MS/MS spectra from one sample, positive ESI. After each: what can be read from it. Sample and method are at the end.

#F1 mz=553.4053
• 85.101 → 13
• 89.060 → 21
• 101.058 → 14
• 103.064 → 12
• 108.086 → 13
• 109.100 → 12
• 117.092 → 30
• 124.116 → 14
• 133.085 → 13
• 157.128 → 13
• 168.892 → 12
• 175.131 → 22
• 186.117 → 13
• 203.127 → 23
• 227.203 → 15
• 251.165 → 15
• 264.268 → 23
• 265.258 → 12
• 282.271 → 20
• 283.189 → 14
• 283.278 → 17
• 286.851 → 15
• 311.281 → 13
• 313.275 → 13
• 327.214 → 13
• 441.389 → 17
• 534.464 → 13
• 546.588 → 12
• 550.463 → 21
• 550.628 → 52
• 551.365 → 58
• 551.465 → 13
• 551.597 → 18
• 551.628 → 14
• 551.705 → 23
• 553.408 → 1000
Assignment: Ion formula probably C30H58NaO7+. A better scan would help confirm this. Retention time: 8.8 min.

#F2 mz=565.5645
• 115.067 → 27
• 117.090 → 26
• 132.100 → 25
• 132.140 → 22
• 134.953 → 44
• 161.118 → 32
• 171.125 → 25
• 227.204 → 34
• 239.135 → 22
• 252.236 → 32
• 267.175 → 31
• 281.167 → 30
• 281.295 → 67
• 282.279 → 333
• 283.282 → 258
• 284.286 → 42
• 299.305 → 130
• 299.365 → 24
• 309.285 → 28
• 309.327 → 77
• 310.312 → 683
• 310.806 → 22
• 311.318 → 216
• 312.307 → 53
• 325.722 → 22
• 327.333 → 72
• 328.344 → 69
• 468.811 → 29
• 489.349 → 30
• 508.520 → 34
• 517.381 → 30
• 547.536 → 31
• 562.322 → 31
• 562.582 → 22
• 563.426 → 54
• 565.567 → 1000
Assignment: Ion formula C36H73N2O2+; adduct and structure open. Retention time: 8.9 min.

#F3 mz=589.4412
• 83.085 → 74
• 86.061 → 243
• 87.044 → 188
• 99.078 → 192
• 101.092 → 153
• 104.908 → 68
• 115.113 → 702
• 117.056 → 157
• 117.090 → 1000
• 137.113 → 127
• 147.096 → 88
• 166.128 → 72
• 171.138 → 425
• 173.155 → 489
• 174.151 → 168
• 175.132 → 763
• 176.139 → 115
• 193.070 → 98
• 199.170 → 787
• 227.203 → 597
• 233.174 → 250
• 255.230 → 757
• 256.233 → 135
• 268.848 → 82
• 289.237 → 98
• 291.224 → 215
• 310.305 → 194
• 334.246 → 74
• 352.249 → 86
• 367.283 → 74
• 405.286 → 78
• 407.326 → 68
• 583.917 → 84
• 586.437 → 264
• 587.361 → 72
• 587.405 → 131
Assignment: Fragments with one fitting formula: 171.138 C10H19O2+, 87.044 C4H7O2+, 86.061 C4H8NO+. Retention time: 8.7 min.

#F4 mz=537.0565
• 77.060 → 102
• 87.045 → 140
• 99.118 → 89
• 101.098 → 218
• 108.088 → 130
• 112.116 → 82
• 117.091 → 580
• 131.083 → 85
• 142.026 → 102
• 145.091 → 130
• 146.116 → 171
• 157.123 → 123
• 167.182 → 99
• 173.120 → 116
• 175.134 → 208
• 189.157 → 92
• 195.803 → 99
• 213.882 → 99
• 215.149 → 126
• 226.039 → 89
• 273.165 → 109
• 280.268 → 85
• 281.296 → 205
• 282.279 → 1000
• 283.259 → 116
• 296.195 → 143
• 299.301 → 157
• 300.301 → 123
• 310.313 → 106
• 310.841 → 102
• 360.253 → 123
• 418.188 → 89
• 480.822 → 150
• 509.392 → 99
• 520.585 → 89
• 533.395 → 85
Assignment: Fragments with one fitting formula: 157.123 C9H17O2+, 117.091 C6H13O2+, 77.060 C3H9O2+. Retention time: 8.8 min.

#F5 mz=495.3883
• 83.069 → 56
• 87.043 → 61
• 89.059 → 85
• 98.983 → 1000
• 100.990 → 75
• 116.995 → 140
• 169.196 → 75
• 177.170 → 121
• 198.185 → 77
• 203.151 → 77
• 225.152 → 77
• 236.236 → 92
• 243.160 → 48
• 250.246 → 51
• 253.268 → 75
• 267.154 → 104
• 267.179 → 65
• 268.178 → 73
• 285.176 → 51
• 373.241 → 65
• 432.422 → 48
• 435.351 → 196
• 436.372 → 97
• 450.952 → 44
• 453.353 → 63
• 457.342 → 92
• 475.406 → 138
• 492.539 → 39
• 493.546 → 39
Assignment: Fragments with one fitting formula: 169.196 C12H25+, 89.059 C4H9O2+, 87.043 C4H7O2+. Retention time: 9.0 min.

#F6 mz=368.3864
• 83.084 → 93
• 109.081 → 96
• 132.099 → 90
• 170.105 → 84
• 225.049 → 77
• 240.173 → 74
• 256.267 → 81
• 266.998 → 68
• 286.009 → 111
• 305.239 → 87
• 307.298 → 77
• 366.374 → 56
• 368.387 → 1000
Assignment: Ion formula probably C24H50NO+. A better scan would help confirm this. Retention time: 8.9 min.

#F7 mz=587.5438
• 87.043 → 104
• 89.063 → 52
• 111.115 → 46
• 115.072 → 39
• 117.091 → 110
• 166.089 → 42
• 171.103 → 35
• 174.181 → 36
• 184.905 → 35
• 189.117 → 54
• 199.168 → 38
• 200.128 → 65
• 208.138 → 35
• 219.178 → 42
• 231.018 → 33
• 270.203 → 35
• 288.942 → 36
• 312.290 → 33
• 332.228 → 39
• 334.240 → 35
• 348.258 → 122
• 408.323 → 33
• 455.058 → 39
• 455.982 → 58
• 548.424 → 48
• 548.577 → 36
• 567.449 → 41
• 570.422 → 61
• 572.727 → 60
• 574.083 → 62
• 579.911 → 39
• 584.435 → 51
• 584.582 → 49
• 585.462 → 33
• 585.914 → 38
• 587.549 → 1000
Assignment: Fragments with one fitting formula: 87.043 C4H7O2+. Retention time: 9.0 min.

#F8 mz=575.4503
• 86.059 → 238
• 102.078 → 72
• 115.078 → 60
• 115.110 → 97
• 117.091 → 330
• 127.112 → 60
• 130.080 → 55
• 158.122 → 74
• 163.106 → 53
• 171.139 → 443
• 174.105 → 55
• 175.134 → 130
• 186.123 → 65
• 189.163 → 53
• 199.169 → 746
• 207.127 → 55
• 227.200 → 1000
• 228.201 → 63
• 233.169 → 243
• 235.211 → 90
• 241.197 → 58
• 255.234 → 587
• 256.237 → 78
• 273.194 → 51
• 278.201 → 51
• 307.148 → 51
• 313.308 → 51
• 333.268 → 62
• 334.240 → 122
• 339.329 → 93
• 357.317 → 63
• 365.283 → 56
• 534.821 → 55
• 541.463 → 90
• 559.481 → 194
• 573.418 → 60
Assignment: Ion formula probably C32H63O8+. A better scan would help confirm this. Confidence 0.82. Retention time: 8.7 min.

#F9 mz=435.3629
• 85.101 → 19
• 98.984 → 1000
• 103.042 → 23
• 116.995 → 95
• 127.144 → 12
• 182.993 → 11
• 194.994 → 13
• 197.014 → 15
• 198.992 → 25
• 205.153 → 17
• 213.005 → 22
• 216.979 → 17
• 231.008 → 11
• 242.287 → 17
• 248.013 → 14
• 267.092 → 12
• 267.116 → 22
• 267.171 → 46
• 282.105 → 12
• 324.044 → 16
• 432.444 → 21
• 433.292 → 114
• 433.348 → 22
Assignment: [M+H]+ of C24H51O4P; best candidate, uncertain: Tris(2-ethylhexyl)phosphate, CCCCC(CC)COP(=O)(OCC(CC)CCCC)OCC(CC)CCCC. Class: Organic phosphoric acids and derivatives. Confidence 0.66. Retention time: 8.8 min.
Ranked candidates for C24H51O4P [M+H]+: Tris(2-ethylhexyl)phosphate, CCCCC(CC)COP(=O)(OCC(CC)CCCC)OCC(CC)CCCC: 0.66; dodecyl dihexyl phosphate, CCCCCCCCCCCCOP(=O)(OCCCCCC)OCCCCCC: 0.05; none of these: 0.29

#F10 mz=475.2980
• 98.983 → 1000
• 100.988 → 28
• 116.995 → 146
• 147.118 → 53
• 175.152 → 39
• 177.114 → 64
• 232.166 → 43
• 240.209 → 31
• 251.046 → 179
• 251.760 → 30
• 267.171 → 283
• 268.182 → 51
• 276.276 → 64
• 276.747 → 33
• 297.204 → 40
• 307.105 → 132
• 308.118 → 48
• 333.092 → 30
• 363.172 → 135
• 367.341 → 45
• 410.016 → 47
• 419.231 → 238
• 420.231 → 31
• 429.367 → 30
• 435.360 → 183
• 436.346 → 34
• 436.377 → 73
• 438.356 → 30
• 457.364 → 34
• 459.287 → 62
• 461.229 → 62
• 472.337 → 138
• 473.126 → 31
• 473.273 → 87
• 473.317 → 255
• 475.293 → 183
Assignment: Ion formula probably C28H44O4P+. A better scan would help confirm this. Confidence 0.73. Retention time: 9.0 min.

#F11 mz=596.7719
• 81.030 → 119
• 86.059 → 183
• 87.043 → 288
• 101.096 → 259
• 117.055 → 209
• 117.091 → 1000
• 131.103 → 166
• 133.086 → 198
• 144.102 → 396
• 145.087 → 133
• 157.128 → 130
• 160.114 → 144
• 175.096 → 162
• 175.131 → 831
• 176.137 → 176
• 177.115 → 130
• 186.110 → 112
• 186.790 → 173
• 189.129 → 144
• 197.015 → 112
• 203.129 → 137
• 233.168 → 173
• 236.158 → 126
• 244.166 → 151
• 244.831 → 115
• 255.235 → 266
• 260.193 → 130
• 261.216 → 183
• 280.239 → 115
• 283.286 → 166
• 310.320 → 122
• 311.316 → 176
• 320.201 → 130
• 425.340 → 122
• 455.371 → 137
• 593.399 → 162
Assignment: Fragments with one fitting formula: 117.055 C5H9O3+, 87.043 C4H7O2+. Retention time: 8.9 min.

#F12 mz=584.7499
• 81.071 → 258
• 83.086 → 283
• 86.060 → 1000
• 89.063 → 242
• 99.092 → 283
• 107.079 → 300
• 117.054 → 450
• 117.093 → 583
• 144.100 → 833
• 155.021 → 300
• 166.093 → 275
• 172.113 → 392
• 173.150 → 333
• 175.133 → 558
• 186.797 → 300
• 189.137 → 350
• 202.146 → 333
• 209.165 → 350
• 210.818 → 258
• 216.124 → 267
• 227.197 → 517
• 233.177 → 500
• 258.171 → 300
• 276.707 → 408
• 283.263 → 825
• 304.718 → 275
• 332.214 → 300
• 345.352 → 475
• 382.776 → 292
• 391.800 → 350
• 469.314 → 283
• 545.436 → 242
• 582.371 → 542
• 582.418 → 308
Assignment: Fragments with one fitting formula: 117.054 C5H9O3+, 86.060 C4H8NO+, 83.086 C6H11+. Retention time: 8.7 min.

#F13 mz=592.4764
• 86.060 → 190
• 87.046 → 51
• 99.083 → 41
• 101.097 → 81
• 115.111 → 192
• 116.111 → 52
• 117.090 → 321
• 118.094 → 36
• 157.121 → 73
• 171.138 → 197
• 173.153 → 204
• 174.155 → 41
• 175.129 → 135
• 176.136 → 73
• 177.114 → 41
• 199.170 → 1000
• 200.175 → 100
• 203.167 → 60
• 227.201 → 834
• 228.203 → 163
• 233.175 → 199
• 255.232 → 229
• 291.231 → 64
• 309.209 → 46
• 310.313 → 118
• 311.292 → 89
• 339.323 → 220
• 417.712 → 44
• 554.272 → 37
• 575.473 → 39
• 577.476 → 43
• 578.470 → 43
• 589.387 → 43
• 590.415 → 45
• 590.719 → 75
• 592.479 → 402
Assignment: Ion formula probably C32H66NO8+. Another ion of the same compound would help confirm this. Retention time: 8.7 min.

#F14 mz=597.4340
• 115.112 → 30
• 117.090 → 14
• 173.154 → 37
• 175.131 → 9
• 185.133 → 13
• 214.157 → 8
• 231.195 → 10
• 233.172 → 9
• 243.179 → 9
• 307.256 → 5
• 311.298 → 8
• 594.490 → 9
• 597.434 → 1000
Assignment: Ion formula probably C32H62NaO8+. Another ion of the same compound would help confirm this. Confidence 0.76. Retention time: 8.7 min.

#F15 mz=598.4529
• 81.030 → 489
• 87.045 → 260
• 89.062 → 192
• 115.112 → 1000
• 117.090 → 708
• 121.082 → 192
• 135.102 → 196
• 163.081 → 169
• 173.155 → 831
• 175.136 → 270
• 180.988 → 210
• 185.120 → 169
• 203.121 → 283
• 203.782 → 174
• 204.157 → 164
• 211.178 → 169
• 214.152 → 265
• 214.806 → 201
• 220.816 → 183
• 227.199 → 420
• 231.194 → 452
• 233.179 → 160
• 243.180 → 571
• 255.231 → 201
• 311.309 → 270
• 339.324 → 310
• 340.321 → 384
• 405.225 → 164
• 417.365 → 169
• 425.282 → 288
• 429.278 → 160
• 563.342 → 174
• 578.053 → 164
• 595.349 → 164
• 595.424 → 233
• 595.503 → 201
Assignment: Ion formula probably C30H64NO10+. A better scan would help confirm this. Retention time: 8.7 min.

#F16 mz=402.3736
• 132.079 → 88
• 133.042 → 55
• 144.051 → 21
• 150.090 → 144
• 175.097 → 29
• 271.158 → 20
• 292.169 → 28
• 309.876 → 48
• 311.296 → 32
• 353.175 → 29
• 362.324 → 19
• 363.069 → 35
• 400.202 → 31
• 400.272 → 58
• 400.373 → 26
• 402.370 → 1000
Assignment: Ion formula probably C27H48NO+. A better scan would help confirm this. Retention time: 9.1 min.

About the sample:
Sample origin: Homo sapiens
Instrument: maXis impact HD
Study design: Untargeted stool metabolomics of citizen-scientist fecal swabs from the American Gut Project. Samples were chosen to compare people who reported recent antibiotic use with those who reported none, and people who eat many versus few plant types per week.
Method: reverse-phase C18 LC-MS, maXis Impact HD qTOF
Extract: 90% ethanol-water
Material: stool (fecal swab)
Title: American Gut Phase 1 - Metabolomics
Keywords: human, stool, fecal, metabolome
